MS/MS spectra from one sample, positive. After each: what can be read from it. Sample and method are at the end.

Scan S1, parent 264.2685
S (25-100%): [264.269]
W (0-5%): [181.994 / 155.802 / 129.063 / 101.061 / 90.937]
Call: Tentative composition C18H34N+. Possibly formed in the source. RT = 15.6 min

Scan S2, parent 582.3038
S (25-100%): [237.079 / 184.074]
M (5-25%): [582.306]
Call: Ranked ion formulas (unconfirmed): C31H45NNaO8+ (score 0.44, explains 85%). RT = 15.8 min

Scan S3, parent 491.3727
S (25-100%): [491.374 [C30H51O5+ (precursor)]]
M (5-25%): [173.118 [C9H17O3+] / 155.107 [C9H15O2+] / 109.102 [C8H13+]]
W (0-5%): [427.279 / 424.915 / 355.234 / 332.844 / 324.306 / 263.237 [C18H31O+] / 249.897 / 116.965 / 111.081 [C7H11O+] / 95.086 [C7H11+] / 81.070 [C6H9+] / 67.055 [C5H7+] / 62.000]
Call: Tentative composition C30H51O5+. (p = 0.84). RT = 15.9 min

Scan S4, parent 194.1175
S (25-100%): [194.118 [C11H16NO2+ (precursor)]]
M (5-25%): [135.044 [C8H7O2+ loss of C3H9N] / 71.105]
W (0-5%): [110.920 / 71.102 / 58.066 [C3H8N+]]
Call: Ion C11H16NO2+, likely [M+H]+ of C11H15NO2; structure open. (p = 0.90). RT = 16.1 min.
Possible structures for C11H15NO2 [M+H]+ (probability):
  1,3-Benzodioxolylbutanamine, CCC(N)Cc1ccc2c(c1)OCO2, p=0.27
  CNC(C)Cc1cccc(C(=O)O)c1 (in silico), p=0.04
  none of these, p=0.69

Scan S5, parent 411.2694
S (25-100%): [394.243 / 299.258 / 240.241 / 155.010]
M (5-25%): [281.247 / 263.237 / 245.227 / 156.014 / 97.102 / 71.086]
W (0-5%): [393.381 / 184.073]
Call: Mass differences fit NH3 to 394.243. Low-mass fragments fit 97.102 C7H13+. RT = 16.2 min

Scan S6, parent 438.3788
S (25-100%): [239.149 [C10H23O6+] / 133.086]
M (5-25%): [421.354 [C23H49O6+ loss of NH3] / 184.074 / 177.113 / 89.060]
Call: Ion C23H52NO6+, likely [M+NH4]+ of C23H48O6; structure open. (p = 0.90). RT = 16.0 min.
Possible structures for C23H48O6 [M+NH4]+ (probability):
  2-[2-[2-[2-(2-tridecoxyethoxy)ethoxy]ethoxy]ethoxy]ethanol, CCCCCCCCCCCCCOCCOCCOCCOCCOCCO, p=0.15
  CCCCCCCCCCCC(C)OCCOCCOCCOCCOCCO (in silico), p=0.05
  none of these, p=0.80

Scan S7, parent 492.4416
S (25-100%): [390.373 [C26H48NO+] / 264.269 [C18H34N+]]
M (5-25%): [492.441 [C31H58NO3+ (precursor)] / 184.074]
W (0-5%): [168.139 [C10H18NO+]]
Call: Tentative composition C31H58NO3+. (p = 0.72). RT = 15.8 min

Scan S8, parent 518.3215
S (25-100%): [518.322 [C24H50NNaO7P+ (precursor)] / 459.248 [C21H41NaO7P+ loss of C3H9N] / 184.073 / 104.108 [C5H14NO+]]
M (5-25%): [420.350 / 402.337 / 299.785 / 268.129 / 199.255]
Call: Likely the lipid LPC 16:0 (C24H50NO7P, [M+Na]+). This ion alone may not settle the call. (p = 0.75). RT = 16.0 min

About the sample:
Instrument: Q Exactive
Sample: material: lipid standard mix; run type: standard; method: reverse phase LC, Q Exactive, positive mode
Title: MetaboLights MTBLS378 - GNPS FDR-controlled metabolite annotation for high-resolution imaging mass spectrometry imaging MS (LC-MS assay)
